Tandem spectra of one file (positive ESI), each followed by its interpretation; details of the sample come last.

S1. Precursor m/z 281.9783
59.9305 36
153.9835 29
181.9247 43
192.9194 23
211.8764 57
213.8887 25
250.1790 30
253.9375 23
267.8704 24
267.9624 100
Reads as inorganic or metal-containing ion. Estimated probability 0.80. tR 19.2 min. Energy setting: 32.

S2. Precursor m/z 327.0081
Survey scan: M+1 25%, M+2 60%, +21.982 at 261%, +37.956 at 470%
89.0594 8
98.9842 100
174.9915 28 C3H9ClO4P+
204.8739 17
222.8816 16
274.9517 8
280.9390 11
292.9624 13
298.9531 25
316.9617 8
C9H19Cl3O4P+; most likely C9H18Cl3O4P as [M+H]+. No structure assigned. Class: Organic phosphoric acids and derivatives. Estimated probability 0.85. tR 19.1 min. Energy setting: 32.
Candidates for C9H18Cl3O4P [M+H]+, with the chance of each: Tris(1-chloro-2-propyl)phosphate, CC(CCl)OP(=O)(OC(C)CCl)OC(C)CCl 30% | Tris(2-chloropropyl) phosphate, CC(Cl)COP(=O)(OCC(C)Cl)OCC(C)Cl 30% | 1-chloropropan-2-yl bis(3-chloropropyl) phosphate, CC(CCl)OP(=O)(OCCCCl)OCCCCl 4% | bis(1-chloropropan-2-yl) 2-chloropropyl phosphate, CC(Cl)COP(=O)(OC(C)CCl)OC(C)CCl 3% | none of these 33%

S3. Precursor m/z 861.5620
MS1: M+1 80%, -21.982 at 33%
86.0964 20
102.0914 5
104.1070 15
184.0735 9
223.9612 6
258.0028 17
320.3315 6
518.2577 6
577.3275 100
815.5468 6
By mass alone: 104.1070 C5H14NO+, 102.0914 C5H12NO+, 86.0964 C5H12N+. No confident formula. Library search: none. tR 19.1 min. Energy setting: 32.

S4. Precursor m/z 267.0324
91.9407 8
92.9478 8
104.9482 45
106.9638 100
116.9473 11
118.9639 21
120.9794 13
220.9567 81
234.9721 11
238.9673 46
Reads as inorganic or metal-containing ion. Estimated probability 0.80. The spectrum may be mixed. tR 19.5 min. Energy setting: 32.

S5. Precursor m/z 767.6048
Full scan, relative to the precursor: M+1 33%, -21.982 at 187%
86.0966 39 C5H12N+
95.0856 7 C7H11+
120.9662 35
146.9819 47 C2H5NaO4P+
164.0086 47 C2H8NNaO4P+
584.5382 100 C37H71NNaO2+
604.5359 10
626.5182 13
708.5299 56 C39H76NNaO6P+ (loss of C3H9N)
767.5996 33 C42H85N2NaO6P+ precursor
Probably PE-Cer 40:1;O2, C42H85N2O6P, as [M+Na]+. Estimated probability 0.73. tR 18.7 min. Energy setting: 32.

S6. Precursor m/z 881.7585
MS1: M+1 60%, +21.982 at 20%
67.0546 4 C5H7+
81.0699 5 C6H9+
95.0856 7 C7H11+
109.1012 4 C8H13+
577.5187 6
597.4868 4 C37H66NaO4+
599.5009 7 C37H68NaO4+
603.5352 6 C39H71O4+
625.5167 8 C39H70NaO4+
881.7579 100 C55H102NaO6+ precursor
C55H102NaO6+; most likely C55H102O6 as [M+Na]+. No structure assigned. Class: Glycerolipids. Estimated probability 0.91. tR 19.5 min. Energy setting: 32.

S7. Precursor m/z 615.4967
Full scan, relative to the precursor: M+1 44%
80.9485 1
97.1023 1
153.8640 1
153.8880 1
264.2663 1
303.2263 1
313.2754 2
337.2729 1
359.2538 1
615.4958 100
Tentative composition C37H68NaO5+. tR 19.5 min. Energy setting: 32.

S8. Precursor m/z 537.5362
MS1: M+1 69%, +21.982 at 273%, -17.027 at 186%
57.0703 5 C4H9+
71.0857 4
254.2445 5
281.2943 28
282.2791 100 C18H36NO+
299.3061 25 C18H39N2O+
302.7828 5
372.9724 3
[M+H]+ of C34H68N2O2; probably N-[2-(hexadecanoylamino)ethyl]hexadecanamide, CCCCCCCCCCCCCCCC(=O)NCCNC(=O)CCCCCCCCCCCCCCC or a near isomer. Class: Fatty Acyls. Estimated probability 0.72. tR 18.9 min. Energy setting: 32.
Candidates for C34H68N2O2 [M+H]+, with the chance of each: N-[2-(hexadecanoylamino)ethyl]hexadecanamide, CCCCCCCCCCCCCCCC(=O)NCCNC(=O)CCCCCCCCCCCCCCC 72% | 2-hexyl-N-[2-(2-hexyldecanoylamino)ethyl]decanamide, CCCCCCCCC(CCCCCC)C(=O)NCCNC(=O)C(CCCCCC)CCCCCCCC 4% | none of these 24%

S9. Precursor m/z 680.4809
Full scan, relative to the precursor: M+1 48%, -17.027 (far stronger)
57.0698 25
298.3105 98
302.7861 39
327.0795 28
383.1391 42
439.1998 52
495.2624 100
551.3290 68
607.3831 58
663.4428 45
Composition C42H67NO4P+; not identified further. This scan alone may not settle the call. tR 19.1 min. Energy setting: 32.

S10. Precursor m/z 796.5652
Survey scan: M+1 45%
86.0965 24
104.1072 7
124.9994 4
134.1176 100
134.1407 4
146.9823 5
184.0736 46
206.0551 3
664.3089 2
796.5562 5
By mass alone: 134.1176 C6H16NO2+, 104.1072 C5H14NO+, 86.0965 C5H12N+. No confident formula. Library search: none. tR 19.1 min. Energy setting: 32.

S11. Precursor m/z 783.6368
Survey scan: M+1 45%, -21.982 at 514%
71.0729 7
86.0965 53 C5H12N+
146.9538 3
146.9819 100 C2H5NaO4P+
147.0089 3
236.2373 4 C16H30N+
578.5864 11 C38H76NO2+
600.5685 89 C38H75NNaO2+
724.5625 75 C40H80NNaO6P+ (loss of C3H9N)
783.6346 41 C43H89N2NaO6P+ precursor
Probably SM 38:0;O2, C43H89N2O6P, as [M+Na]+. Another ion of the same compound would help confirm this. Estimated probability 0.77. tR 19.5 min. Energy setting: 32.

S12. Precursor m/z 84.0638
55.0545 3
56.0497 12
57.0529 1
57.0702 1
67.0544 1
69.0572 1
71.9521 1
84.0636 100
No confident formula. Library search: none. The spectrum may be mixed. tR 18.9 min. Energy setting: 32.

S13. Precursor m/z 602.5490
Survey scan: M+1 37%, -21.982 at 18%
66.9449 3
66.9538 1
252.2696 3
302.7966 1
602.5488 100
Reads as inorganic or metal-containing ion. Estimated probability 0.65. tR 19.3 min. Energy setting: 32.

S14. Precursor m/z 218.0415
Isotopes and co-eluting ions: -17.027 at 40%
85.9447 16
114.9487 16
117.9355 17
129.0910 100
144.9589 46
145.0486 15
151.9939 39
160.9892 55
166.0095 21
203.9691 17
Reads as inorganic or metal-containing ion. Estimated probability 0.80. tR 19.3 min. Energy setting: 32.

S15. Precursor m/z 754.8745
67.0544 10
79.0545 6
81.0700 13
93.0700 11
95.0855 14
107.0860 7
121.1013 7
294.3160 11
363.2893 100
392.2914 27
By mass alone: 121.1013 C9H13+, 107.0860 C8H11+, 95.0855 C7H11+, 93.0700 C7H9+, 81.0700 C6H9+, 79.0545 C6H7+, 67.0544 C5H7+. No confident formula. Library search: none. tR 19.5 min. Energy setting: 32.

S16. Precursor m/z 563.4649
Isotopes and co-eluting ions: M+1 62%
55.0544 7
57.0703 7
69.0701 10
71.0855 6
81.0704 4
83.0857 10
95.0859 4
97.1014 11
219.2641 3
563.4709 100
By mass alone: 97.1014 C7H13+, 95.0859 C7H11+, 83.0857 C6H11+, 81.0704 C6H9+, 71.0855 C5H11+, 69.0701 C5H9+, 57.0703 C4H9+, 55.0544 C4H7+. Ranked ion formulas (unconfirmed): C35H63O5+, score 0.48; C33H64NaO5+, score 0.18. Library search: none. tR 19.0 min. Energy setting: 32.

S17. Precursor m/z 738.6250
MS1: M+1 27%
82.0652 3
95.0856 1
252.2686 9 C17H34N+
264.2684 100 C18H34N+
282.2790 7 C18H36NO+
312.3258 2
558.5621 5 C38H72NO+
560.5762 3
576.5731 3
738.6253 6 C44H84NO7+ precursor
Probably HexCer 38:1;O2, C44H85NO8, as [M+H-H2O]+. Estimated probability 0.82. tR 18.8 min. Energy setting: 32.

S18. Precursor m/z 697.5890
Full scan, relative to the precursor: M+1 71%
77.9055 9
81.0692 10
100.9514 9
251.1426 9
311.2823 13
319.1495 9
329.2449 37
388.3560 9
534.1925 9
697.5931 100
Ranked ion formulas (unconfirmed): C44H77N2O4+, score 0.13. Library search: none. tR 19.3 min. Energy setting: 32.

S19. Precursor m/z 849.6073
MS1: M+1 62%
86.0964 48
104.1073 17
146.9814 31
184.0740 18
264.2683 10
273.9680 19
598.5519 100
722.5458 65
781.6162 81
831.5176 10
By mass alone: 104.1073 C5H14NO+, 86.0964 C5H12N+. No confident formula. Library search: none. tR 19.1 min. Energy setting: 32.

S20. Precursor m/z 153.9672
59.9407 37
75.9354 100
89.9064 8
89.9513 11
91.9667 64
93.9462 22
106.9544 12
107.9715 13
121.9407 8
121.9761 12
Reads as inorganic or metal-containing ion. Estimated probability 0.65. The spectrum may be mixed. tR 18.9 min. Energy setting: 32.

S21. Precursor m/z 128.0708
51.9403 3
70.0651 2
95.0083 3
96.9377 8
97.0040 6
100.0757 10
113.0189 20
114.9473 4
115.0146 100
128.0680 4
Tentative composition C6H10NO2+. The call may need more than this one scan. Much of the strong signal is not assigned to this ion. The spectrum may be mixed. tR 18.9 min. Energy setting: 32.

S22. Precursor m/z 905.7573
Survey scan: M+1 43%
71.0857 3 C5H11+
81.0700 3 C6H9+
95.0853 6 C7H11+
109.1018 3 C8H13+
327.2298 2 C20H32NaO2+
579.5332 5
601.5161 7 C37H70NaO4+
621.4857 6 C39H66NaO4+
649.5201 5
905.7568 100 C57H102NaO6+ precursor
Tentative composition C57H102NaO6+. tR 19.4 min. Energy setting: 32.

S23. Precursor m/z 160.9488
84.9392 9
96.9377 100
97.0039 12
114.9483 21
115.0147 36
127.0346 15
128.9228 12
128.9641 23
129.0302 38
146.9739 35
Reads as inorganic or metal-containing ion. Estimated probability 0.80. The spectrum may be mixed. tR 19.4 min. Energy setting: 32.

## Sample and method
Sample origin: Homo sapiens
Acquired on: Thermo Q Exactive HF-X Orbitrap
Preparation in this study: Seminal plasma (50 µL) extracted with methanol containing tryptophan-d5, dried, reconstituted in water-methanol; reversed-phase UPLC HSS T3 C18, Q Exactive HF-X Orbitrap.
This injection: clinical group: normal semen quality; birth outcome: Live birth; material: seminal plasma; seminal quality: NSQ; chromatography: Reversed phase; Acquity UPLC HSS T3 C18 (100 x 2.1mm, 1.8um)
Dataset: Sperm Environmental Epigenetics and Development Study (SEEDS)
